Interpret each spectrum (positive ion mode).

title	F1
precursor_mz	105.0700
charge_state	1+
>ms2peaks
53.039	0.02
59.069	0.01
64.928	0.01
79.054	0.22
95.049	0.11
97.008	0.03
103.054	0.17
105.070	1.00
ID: Ion formula C8H9+; adduct and structure open. Retention time: 0.1 min.

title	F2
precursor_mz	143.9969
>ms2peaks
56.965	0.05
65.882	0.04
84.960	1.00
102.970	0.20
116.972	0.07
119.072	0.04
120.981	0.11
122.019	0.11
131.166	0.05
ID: Reads as inorganic or metal-containing ion. Retention time: 0.1 min.

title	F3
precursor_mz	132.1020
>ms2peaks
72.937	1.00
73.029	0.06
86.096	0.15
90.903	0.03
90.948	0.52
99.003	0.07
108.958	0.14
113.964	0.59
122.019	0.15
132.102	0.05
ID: Ion formula C6H14NO2+; adduct and structure open. Much of the strong signal is not assigned to this ion. Retention time: 0.1 min.

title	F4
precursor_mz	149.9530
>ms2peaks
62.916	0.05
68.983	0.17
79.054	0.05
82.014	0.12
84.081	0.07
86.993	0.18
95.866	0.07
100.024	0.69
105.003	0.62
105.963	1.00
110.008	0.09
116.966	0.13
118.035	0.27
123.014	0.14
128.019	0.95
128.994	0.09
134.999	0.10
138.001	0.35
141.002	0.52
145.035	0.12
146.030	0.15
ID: Reads as inorganic or metal-containing ion. This scan alone may not settle the call. Retention time: 0.2 min.

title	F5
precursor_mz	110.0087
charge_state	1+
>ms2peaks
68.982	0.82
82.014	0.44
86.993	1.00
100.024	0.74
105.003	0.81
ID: Probably not a sample metabolite as such: magnesium adduct ion, MgC3H4NO2+. Retention time: 0.2 min.

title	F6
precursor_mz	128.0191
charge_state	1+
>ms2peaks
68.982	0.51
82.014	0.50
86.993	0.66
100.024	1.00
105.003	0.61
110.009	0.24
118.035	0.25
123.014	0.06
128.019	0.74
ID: Probably not a sample metabolite as such: magnesium adduct ion, MgC3H6NO3+. Retention time: 0.2 min.

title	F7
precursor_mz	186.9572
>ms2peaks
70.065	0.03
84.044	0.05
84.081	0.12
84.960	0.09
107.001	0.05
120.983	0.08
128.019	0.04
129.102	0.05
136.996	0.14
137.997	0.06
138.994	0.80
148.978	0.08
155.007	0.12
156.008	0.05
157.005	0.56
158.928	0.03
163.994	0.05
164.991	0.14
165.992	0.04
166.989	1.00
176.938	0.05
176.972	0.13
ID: Formula: undetermined. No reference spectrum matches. Retention time: 0.2 min.

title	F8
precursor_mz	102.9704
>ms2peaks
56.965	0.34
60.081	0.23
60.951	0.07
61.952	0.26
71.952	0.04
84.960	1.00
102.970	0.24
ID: Mass differences fit H2O to 84.960, CH2O2 to 56.965. Formula: undetermined. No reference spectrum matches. Retention time: 0.3 min.

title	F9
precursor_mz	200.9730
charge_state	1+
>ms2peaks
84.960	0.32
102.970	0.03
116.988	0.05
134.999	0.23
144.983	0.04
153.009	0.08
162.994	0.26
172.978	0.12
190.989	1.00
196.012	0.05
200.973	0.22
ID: Probably not a sample metabolite as such: calcium adduct ion, CaC8H3NO3+. Retention time: 0.3 min.

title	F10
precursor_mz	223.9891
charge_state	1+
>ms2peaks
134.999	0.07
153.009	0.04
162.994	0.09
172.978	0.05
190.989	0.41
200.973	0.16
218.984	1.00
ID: Reads as metal adduct ion. Retention time: 0.3 min.

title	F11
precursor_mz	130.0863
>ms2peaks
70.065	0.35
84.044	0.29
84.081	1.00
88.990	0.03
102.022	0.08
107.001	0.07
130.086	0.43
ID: Tentatively Pipecolic acid, O=C(O)C1CCCCN1 (C6H11NO2, [M+H]+). Likely class: Carboxylic acids and derivatives. Retention time: 0.3 min.
Structure candidates for C6H11NO2 [M+H]+, most likely first: Pipecolic acid, O=C(O)C1CCCCN1, p=67% | none of these, p=33%
Peak assignments: 70.065: C4H8N+ loss of C2H4O2 | 84.044: C4H6NO+ loss of C2H6O | 84.081: C5H10N+ loss of CH2O2 | 130.086: C6H12NO2+ (precursor)

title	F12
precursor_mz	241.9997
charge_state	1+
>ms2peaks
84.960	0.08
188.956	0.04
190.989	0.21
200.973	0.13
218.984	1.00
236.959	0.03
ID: Reads as inorganic or metal-containing ion. Retention time: 0.3 min.

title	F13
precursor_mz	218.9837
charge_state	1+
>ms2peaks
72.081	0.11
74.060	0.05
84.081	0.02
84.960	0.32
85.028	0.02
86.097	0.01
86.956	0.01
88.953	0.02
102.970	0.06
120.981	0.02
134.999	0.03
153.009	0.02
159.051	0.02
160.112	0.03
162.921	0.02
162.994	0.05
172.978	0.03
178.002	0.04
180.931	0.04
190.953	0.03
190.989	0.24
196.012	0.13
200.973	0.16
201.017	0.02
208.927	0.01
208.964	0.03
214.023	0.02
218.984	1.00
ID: Reads as inorganic or metal-containing ion. Retention time: 0.3 min.

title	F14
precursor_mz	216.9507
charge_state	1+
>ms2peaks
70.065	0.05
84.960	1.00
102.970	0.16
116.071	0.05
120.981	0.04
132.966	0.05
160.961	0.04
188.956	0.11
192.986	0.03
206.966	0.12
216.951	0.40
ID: Reads as inorganic or metal-containing ion. Retention time: 0.3 min.

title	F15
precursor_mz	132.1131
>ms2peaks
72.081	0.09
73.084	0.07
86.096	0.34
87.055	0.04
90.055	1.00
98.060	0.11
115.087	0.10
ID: C5H14N3O+; most likely C5H13N3O as [M+H]+. No structure assigned. Retention time: 0.3 min.

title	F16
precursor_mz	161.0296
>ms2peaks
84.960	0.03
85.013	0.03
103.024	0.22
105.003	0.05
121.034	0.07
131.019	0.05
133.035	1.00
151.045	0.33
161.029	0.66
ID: Probably not a sample metabolite as such: magnesium adduct ion, MgC4H9O5+. Retention time: 0.3 min.

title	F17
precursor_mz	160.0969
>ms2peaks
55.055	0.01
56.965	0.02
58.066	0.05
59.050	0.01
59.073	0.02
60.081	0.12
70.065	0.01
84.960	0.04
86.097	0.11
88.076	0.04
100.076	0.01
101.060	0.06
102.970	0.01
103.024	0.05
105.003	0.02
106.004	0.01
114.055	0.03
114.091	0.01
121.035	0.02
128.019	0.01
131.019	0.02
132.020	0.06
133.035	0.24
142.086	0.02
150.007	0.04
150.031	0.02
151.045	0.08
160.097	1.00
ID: Ion formula C7H14NO3+; adduct and structure open. Retention time: 0.3 min.

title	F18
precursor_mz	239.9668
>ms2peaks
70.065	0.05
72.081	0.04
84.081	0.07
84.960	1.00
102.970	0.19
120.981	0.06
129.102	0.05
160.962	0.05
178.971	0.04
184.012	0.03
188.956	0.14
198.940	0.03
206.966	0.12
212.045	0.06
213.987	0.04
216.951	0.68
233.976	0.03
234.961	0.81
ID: Reads as inorganic or metal-containing ion. Retention time: 0.4 min.

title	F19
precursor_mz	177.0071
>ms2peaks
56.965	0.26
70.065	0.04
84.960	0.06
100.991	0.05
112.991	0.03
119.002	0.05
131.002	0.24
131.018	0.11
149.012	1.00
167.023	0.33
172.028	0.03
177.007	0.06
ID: Probably not a sample metabolite as such: calcium adduct ion, CaC4H9O5+. Retention time: 0.4 min.

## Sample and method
Source given for the study: environmental samples
Instrument: Q Exactive
Study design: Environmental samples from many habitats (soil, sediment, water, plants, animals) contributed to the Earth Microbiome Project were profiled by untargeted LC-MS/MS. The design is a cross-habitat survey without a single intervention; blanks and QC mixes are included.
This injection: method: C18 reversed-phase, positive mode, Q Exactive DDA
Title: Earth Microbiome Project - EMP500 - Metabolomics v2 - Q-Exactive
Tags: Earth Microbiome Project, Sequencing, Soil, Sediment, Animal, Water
